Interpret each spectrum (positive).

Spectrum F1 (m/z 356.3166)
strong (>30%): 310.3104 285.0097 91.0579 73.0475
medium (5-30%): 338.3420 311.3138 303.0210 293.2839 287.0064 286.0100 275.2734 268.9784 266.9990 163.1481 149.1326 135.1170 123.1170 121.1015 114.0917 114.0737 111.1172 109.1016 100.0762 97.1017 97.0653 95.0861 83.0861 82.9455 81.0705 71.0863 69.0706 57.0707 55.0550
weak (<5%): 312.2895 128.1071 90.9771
Tentative composition C21H42NO3+. Observed at 690 s.

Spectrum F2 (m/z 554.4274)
strong (>30%): 255.2318 [C16H31O2+]
medium (5-30%): 552.6362 371.2277 [C16H35O9+ (C12H25N lost)] 371.1014 355.0699 256.2353 223.0638 177.1122 [C8H17O4+] 133.0861 [C6H13O3+] 89.0603 [C4H9O2+]
weak (<5%): 285.0097 91.0579 87.0446 [C4H7O2+] 57.0706 [C4H9+]
[M+NH4]+ of C28H56O9; a weak lead is CCCCCCCCCCCCCC(=O)OCCOCCOCCOCCOCCOCCOCCO or something close to it. Class: Fatty Acyls. Observed at 685 s.
Structure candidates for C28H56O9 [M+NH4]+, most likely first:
CCCCCCCCCCCCCC(=O)OCCOCCOCCOCCOCCOCCOCCO: 0.69
none of these: 0.31

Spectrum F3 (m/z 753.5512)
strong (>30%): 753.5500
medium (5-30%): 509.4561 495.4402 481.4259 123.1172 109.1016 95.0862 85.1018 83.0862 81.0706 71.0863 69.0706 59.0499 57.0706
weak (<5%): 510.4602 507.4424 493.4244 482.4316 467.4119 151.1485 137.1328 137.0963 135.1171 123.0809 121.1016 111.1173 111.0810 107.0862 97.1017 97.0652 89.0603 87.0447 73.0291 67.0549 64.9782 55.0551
Fragments with one fitting formula: 151.1485 C11H19+, 137.1328 C10H17+, 137.0963 C9H13O+, 135.1171 C10H15+, 123.1172 C9H15+, 123.0809 C8H11O+, 121.1016 C9H13+, 111.1173 C8H15+, 111.0810 C7H11O+, 109.1016 C8H13+, 107.0862 C8H11+, 97.1017 C7H13+, 97.0652 C6H9O+, 95.0862 C7H11+, 89.0603 C4H9O2+, 87.0447 C4H7O2+, 85.1018 C6H13+, 83.0862 C6H11+, 81.0706 C6H9+, 73.0291 C3H5O2+, 71.0863 C5H11+, 69.0706 C5H9+, 67.0549 C5H7+, 59.0499 C3H7O+, 57.0706 C4H9+. Tentative formulas, best first: C41H78NaO10+ 0.34. Observed at 694 s.

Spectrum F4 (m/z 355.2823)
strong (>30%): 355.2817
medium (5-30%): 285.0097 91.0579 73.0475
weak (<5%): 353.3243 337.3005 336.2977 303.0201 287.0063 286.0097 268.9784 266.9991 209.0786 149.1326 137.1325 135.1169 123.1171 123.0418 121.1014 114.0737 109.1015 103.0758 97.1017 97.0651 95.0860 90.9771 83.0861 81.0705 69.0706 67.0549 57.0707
Likely siloxane background ion. Observed at 684 s.

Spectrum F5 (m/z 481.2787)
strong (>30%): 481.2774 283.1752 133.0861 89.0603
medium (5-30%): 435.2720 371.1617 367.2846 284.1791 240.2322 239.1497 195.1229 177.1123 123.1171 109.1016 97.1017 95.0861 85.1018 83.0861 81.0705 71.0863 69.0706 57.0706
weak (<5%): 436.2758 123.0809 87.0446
Fragments with one fitting formula: 133.0861 C6H13O3+, 123.1171 C9H15+, 109.1016 C8H13+, 97.1017 C7H13+, 95.0861 C7H11+, 89.0603 C4H9O2+, 85.1018 C6H13+, 83.0861 C6H11+, 81.0705 C6H9+, 71.0863 C5H11+, 69.0706 C5H9+, 57.0706 C4H9+. Tentative formulas, best first: C24H42NaO8+ 0.33. Observed at 700 s.

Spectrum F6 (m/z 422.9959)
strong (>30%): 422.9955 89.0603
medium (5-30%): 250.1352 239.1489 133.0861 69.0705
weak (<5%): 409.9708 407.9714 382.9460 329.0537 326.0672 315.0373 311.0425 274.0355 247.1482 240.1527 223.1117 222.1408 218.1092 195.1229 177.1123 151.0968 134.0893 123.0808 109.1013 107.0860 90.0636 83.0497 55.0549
Fragments with one fitting formula: 133.0861 C6H13O3+, 109.1013 C8H13+, 89.0603 C4H9O2+, 83.0497 C5H7O+, 69.0705 C5H9+, 55.0549 C4H7+. Observed at 684 s.

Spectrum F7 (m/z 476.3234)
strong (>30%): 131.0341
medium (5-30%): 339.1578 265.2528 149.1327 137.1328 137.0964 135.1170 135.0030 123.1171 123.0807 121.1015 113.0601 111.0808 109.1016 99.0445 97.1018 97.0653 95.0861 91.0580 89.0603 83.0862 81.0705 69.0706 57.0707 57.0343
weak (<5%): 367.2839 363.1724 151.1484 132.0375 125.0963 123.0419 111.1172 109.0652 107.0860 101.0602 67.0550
Fragments with one fitting formula: 149.1327 C11H17+, 137.1328 C10H17+, 137.0964 C9H13O+, 135.1170 C10H15+, 123.1171 C9H15+, 123.0807 C8H11O+, 121.1015 C9H13+, 113.0601 C6H9O2+, 111.0808 C7H11O+, 109.1016 C8H13+, 99.0445 C5H7O2+, 97.1018 C7H13+, 97.0653 C6H9O+, 95.0861 C7H11+, 89.0603 C4H9O2+, 83.0862 C6H11+, 81.0705 C6H9+, 69.0706 C5H9+, 57.0707 C4H9+, 57.0343 C3H5O+. Observed at 700 s.

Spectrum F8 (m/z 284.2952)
strong (>30%): 284.2949 [C18H38NO+ precursor] 89.0603
medium (5-30%): 282.2793 186.2218 [C12H28N+ (C6H10O lost)] 177.1123 172.1698 [C10H22NO+ (C8H16 lost)] 133.0861 116.1437 [C7H18N+ (C11H20O lost)] 99.0809 [C6H11O+ (C12H27N lost)] 80.9485 71.0862 [C5H11+] 57.0706 [C4H9+]
weak (<5%): 268.9783 239.1488 198.2218 [C13H28N+ (C5H10O lost)] 187.2253 135.1168 [C10H15+ (C8H23NO lost)] 123.0805 109.1016 [C8H13+ (C10H25NO lost)] 97.1017 [C7H13+ (C11H25NO lost)] 97.0652 [C6H9O+ (C12H29N lost)] 95.0862 [C7H11+ (C11H27NO lost)] 90.9772 90.0636 85.1018 [C6H13+ (C12H25NO lost)] 83.0862 [C6H11+] 81.0705 [C6H9+] 69.0706 [C5H9+] 60.0451 [C2H6NO+]
Ion C18H38NO+, likely [M+H]+ of C18H37NO; structure open. Observed at 700 s.

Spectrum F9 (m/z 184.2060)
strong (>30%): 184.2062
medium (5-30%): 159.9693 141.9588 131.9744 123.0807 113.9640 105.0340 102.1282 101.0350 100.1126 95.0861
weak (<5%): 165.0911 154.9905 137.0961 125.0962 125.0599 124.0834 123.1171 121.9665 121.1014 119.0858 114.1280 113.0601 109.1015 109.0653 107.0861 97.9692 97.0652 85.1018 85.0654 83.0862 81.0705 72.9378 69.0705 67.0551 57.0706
Tentative composition C12H26N+. Observed at 687 s.

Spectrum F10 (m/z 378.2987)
strong (>30%): 378.2974 [C21H41NNaO3+ precursor] 332.2923 195.1228 89.0603
medium (5-30%): 376.3186 333.2956 177.1124 133.0861 123.1170 [C9H15+] 123.0807 [C8H11O+] 121.1013 [C9H13+] 109.1016 [C8H13+] 97.0653 [C6H9O+] 95.0861 [C7H11+] 85.1017 [C6H13+] 71.0863 [C5H11+] 69.0707 [C5H9+] 57.0706 [C4H9+]
weak (<5%): 338.3416 151.1482 [C11H19+] 151.0966 149.1325 [C11H17+] 137.1325 [C10H17+] 135.1169 [C10H15+] 113.0598 [C6H9O2+] 111.1171 [C8H15+] 111.0807 [C7H11O+] 109.0651 [C7H9O+] 107.0707 [C4H11O3+] 99.0443 [C5H7O2+] 97.1015 [C7H13+] 83.0862 [C6H11+] 81.0705 [C6H9+] 67.0549 [C5H7+]
Tentative composition C21H41NNaO3+. Another ion of the same compound would help confirm this. Observed at 690 s.

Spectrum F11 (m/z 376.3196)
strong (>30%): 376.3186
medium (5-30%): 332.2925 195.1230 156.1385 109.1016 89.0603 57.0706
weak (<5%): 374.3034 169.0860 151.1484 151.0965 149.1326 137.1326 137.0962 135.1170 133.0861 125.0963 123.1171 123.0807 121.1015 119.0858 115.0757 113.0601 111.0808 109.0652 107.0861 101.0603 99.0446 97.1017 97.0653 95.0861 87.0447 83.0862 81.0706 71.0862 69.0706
Fragments with one fitting formula: 156.1385 C9H18NO+, 151.1484 C11H19+, 149.1326 C11H17+, 137.1326 C10H17+, 137.0962 C9H13O+, 135.1170 C10H15+, 133.0861 C6H13O3+, 125.0963 C8H13O+, 123.1171 C9H15+, 123.0807 C8H11O+, 121.1015 C9H13+, 119.0858 C9H11+, 115.0757 C6H11O2+, 113.0601 C6H9O2+, 111.0808 C7H11O+, 109.1016 C8H13+, 109.0652 C7H9O+, 107.0861 C8H11+, 101.0603 C5H9O2+, 99.0446 C5H7O2+, 97.1017 C7H13+, 97.0653 C6H9O+, 95.0861 C7H11+, 89.0603 C4H9O2+, 87.0447 C4H7O2+, 83.0862 C6H11+, 81.0706 C6H9+, 71.0862 C5H11+, 69.0706 C5H9+, 57.0706 C4H9+. Observed at 696 s.

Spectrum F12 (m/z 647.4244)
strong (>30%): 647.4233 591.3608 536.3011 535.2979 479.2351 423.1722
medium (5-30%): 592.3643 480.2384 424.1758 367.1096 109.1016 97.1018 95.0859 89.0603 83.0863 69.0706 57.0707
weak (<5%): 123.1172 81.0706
Losses from the precursor: C4H8 to 591.3608. Fragments with one fitting formula: 109.1016 C8H13+, 97.1018 C7H13+, 95.0859 C7H11+, 89.0603 C4H9O2+, 83.0863 C6H11+, 69.0706 C5H9+, 57.0707 C4H9+. Tentative formulas, best first: C30H63O14+ 0.22. Observed at 695 s.

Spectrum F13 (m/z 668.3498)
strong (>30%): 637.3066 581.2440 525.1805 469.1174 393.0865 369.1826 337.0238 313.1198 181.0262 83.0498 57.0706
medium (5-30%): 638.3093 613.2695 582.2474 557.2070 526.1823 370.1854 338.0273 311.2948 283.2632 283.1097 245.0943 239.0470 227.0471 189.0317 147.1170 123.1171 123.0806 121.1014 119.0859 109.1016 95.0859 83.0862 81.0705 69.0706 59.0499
Losses from the precursor: CH5N to 637.3066. Fragments with one fitting formula: 147.1170 C11H15+, 123.1171 C9H15+, 123.0806 C8H11O+, 121.1014 C9H13+, 119.0859 C9H11+, 109.1016 C8H13+, 95.0859 C7H11+, 83.0862 C6H11+, 83.0498 C5H7O+, 81.0705 C6H9+, 69.0706 C5H9+, 59.0499 C3H7O+, 57.0706 C4H9+. Observed at 687 s.

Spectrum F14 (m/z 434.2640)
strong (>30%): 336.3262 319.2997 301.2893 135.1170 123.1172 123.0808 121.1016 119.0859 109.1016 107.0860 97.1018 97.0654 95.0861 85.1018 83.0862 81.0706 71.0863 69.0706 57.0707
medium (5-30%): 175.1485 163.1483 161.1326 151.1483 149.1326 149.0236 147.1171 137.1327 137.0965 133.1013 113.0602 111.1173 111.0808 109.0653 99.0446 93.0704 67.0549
Fragments with one fitting formula: 163.1483 C12H19+, 161.1326 C12H17+, 151.1483 C11H19+, 149.1326 C11H17+, 147.1171 C11H15+, 137.1327 C10H17+, 137.0965 C9H13O+, 135.1170 C10H15+, 133.1013 C10H13+, 123.1172 C9H15+, 123.0808 C8H11O+, 121.1016 C9H13+, 119.0859 C9H11+, 113.0602 C6H9O2+, 111.1173 C8H15+, 111.0808 C7H11O+, 109.1016 C8H13+, 109.0653 C7H9O+, 107.0860 C8H11+, 99.0446 C5H7O2+, 97.1018 C7H13+, 97.0654 C6H9O+, 95.0861 C7H11+, 93.0704 C7H9+, 85.1018 C6H13+, 83.0862 C6H11+, 81.0706 C6H9+, 71.0863 C5H11+, 69.0706 C5H9+, 67.0549 C5H7+, 57.0707 C4H9+. Observed at 694 s.

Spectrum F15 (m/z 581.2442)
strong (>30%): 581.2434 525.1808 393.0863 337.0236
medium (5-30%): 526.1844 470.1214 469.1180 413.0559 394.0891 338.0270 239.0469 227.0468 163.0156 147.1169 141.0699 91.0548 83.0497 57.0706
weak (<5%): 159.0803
Losses from the precursor: C4H8 to 525.1808. Fragments with one fitting formula: 147.1169 C11H15+, 141.0699 C11H9+, 91.0548 C7H7+, 83.0497 C5H7O+, 57.0706 C4H9+. Observed at 686 s.

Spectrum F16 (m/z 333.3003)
strong (>30%): 151.0966 [C6H15O4+ (C13H26 lost)] 109.1016 [C8H13+] 95.0861 [C7H11+] 89.0603 81.0705 [C6H9+]
medium (5-30%): 317.2839 169.0860 165.0548 152.1000 151.1482 [C11H19+ (C8H22O4 lost)] 149.1327 [C11H17+ (C8H24O4 lost)] 137.1325 [C10H17+ (C9H24O4 lost)] 137.0962 [C9H13O+ (C10H28O3 lost)] 135.1169 [C10H15+ (C9H26O4 lost)] 133.0860 123.1171 [C9H15+] 123.0807 [C8H11O+] 121.1015 [C9H13+] 119.0857 [C9H11+] 115.0758 [C6H11O2+] 113.0600 [C6H9O2+] 111.0808 [C7H11O+] 109.0652 [C7H9O+] 107.0860 [C8H11+] 107.0707 [C4H11O3+] 101.0601 [C5H9O2+] 97.1017 [C7H13+] 97.0653 [C6H9O+] 93.0704 [C7H9+] 85.1017 [C6H13+] 83.0861 [C6H11+] 71.0862 [C5H11+] 69.0706 [C5H9+] 67.0549 [C5H7+] 57.0706 [C4H9+] 55.0550 [C4H7+]
Ion C19H41O4+, likely [M+H]+ of C19H40O4; structure open. Class: Organooxygen compounds. Observed at 684 s.
Structure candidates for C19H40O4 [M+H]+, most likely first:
2-[2-(2-tridecoxyethoxy)ethoxy]ethanol, CCCCCCCCCCCCCOCCOCCOCCO: 0.50
none of these: 0.50

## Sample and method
MS platform: Q Exactive HF-X
Method: positive mode, MS2, Q Exactive HF-X
Run type: blank
Title: DOM Interlab-LCMS 2021 - lab 18
